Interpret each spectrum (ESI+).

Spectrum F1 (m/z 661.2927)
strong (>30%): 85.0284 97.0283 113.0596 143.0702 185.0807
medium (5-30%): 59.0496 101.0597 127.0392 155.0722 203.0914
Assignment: Ion formula probably C27H49O18+. Estimated probability 0.81. RT = 0.8 min.
Peak assignments: 59.0496 = C3H7O+; 85.0284 = C4H5O2+; 97.0283 = C5H5O2+; 101.0597 = C5H9O2+; 113.0596 = C6H9O2+; 127.0392 = C6H7O3+; 143.0702 = C7H11O3+; 185.0807 = C9H13O4+; 203.0914 = C9H15O5+

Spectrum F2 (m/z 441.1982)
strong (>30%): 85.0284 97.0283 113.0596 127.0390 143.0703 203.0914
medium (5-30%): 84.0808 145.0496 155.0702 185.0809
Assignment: Low-mass fragments fit 85.0284 C4H5O2+, 84.0808 C5H10N+. Formula: undetermined. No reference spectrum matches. RT = 0.4 min

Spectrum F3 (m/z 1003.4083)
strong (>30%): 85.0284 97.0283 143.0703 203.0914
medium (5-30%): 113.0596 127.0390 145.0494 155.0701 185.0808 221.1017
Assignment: Low-mass fragments fit 85.0284 C4H5O2+. Formula: undetermined. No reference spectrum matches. RT = 0.5 min

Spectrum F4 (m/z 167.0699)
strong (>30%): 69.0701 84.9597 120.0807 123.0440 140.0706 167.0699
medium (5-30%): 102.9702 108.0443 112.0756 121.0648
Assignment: Precursor loses CH2O2 to 121.0648. Low-mass fragments fit 69.0701 C5H9+. Formula: undetermined. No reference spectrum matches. RT = 0.6 min

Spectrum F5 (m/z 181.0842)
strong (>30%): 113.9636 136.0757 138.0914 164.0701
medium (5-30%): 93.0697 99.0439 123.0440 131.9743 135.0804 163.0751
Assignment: Ion formula probably C8H14NaO3+. This spectrum alone may not be enough to confirm it. Much of the strong signal is not assigned to this ion. RT = 0.7 min

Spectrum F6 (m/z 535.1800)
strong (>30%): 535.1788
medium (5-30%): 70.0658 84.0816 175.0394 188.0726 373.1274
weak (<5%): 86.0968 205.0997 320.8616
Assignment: Precursor loses C6H10O5 to 373.1274. Low-mass fragments fit 86.0968 C5H12N+, 84.0816 C5H10N+, 70.0658 C4H8N+. Formula: undetermined. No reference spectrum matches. RT = 0.8 min

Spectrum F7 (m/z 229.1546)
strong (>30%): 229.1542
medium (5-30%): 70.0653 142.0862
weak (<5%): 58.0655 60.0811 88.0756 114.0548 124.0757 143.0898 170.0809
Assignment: [M]+ of C11H21N2O3, probably Tmap, CC(C(=O)N1CCCC1C(=O)[O-])[N+](C)(C)C. Likely class: Carboxylic acids and derivatives. Estimated probability 0.71. RT = 0.2 min.
Peak assignments: 58.0655 = C3H8N+; 60.0811 = C3H10N+ protonated trimethylamine; 70.0653 = C4H8N+ pyrrolinium (proline/pyrrolidine immonium); 88.0756 = C4H10NO+; 114.0548 = C5H8NO2+; 124.0757 = C7H10NO+; 142.0862 = C7H12NO2+ (C4H9NO lost); 170.0809 = C8H12NO3+ (C3H9N lost); 229.1542 = C11H21N2O3+ (precursor)
Structure candidates for C11H20N2O3 [M]+, most likely first: Tmap, CC(C(=O)N1CCCC1C(=O)[O-])[N+](C)(C)C, p=71%; something else, p=29%

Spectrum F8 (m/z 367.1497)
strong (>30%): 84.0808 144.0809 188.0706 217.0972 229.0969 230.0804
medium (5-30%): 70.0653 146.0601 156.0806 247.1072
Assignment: Tentatively 1-beta-D-Glucopyranosyl-L-tryptophan, NC(Cc1cn(C2OC(CO)C(O)C(O)C2O)c2ccccc12)C(=O)O or a related isomer (C17H22N2O7, [M+H]+). Estimated probability 0.69. RT = 0.7 min.
Peak assignments: 70.0653 = C4H8N+; 84.0808 = C5H10N+; 144.0809 = C10H10N+; 146.0601 = C9H8NO+; 156.0806 = C11H10N+; 188.0706 = C11H10NO2+; 217.0972 = C12H13N2O2+; 229.0969 = C13H13N2O2+; 230.0804 = C13H12NO3+; 247.1072 = C13H15N2O3+
Structure candidates for C17H22N2O7 [M+H]+, most likely first: 1-beta-D-Glucopyranosyl-L-tryptophan, NC(Cc1cn(C2OC(CO)C(O)C(O)C2O)c2ccccc12)C(=O)O, p=20%; Tryptophan 2-C-mannoside, NC(Cc1c(C2OC(CO)C(O)C(O)C2O)[nH]c2ccccc12)C(=O)O, p=7%; something else, p=73%

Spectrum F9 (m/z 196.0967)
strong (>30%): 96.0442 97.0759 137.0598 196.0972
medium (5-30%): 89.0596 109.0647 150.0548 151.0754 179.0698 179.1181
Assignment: Likely formula C10H13NO3 ([M+H]+, ion C10H14NO3+). Estimated probability 0.85. RT = 0.5 min.
Peak assignments: 89.0596 = C4H9O2+; 96.0442 = C5H6NO+; 109.0647 = C7H9O+ (C3H5NO2 lost); 137.0598 = C8H9O2+ (C2H5NO lost); 150.0548 = C8H8NO2+ (C2H6O lost); 151.0754 = C9H11O2+ (CH3NO lost); 179.0698 = C10H11O3+ (NH3 lost); 196.0972 = C10H14NO3+ (precursor)
Structure candidates for C10H13NO3 [M+H]+, most likely first: N-Acetyldopamine, CC(=O)NCCc1ccc(O)c(O)c1, p=14%; something else, p=86%

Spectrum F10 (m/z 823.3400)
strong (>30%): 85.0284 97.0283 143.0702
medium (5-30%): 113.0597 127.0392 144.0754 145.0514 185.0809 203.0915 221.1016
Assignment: Low-mass fragments fit 127.0392 C6H7O3+, 85.0284 C4H5O2+. Formula: undetermined. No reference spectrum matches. RT = 0.7 min

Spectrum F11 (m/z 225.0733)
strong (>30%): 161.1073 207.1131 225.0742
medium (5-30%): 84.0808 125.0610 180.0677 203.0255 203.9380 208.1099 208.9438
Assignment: Formula: undetermined. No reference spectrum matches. RT = 0.8 min

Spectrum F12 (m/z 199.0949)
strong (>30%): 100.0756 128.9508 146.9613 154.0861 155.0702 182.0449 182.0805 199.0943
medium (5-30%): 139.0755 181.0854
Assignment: Precursor loses H2O to 181.0854. Formula: undetermined. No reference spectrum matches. RT = 0.6 min

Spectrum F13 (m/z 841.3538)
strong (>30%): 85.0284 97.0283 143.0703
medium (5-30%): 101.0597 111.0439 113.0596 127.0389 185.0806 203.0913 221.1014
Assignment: Low-mass fragments fit 85.0284 C4H5O2+. Formula: undetermined. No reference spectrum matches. RT = 0.7 min

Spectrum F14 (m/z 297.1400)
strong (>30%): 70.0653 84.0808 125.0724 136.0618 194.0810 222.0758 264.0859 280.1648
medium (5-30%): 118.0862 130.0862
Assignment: Low-mass fragments fit 84.0808 C5H10N+, 70.0653 C4H8N+. Formula: undetermined. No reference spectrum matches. RT = 0.6 min

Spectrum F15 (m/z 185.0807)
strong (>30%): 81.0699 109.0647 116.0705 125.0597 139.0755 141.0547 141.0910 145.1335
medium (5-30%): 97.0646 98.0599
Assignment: Precursor loses CO2 to 141.0910, CH2O2 to 139.0755, C2H4O2 to 125.0597. Low-mass fragments fit 116.0705 C5H10NO2+, 81.0699 C6H9+. Formula: undetermined. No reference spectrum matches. RT = 0.7 min

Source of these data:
Source: Homo sapiens
Acquired on: Q Exactive
Preparation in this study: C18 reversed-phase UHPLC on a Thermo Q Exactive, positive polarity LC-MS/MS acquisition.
Method: C18 RP-UHPLC, positive mode, Q Exactive
Material: feces
Title: ONR HumanStudy
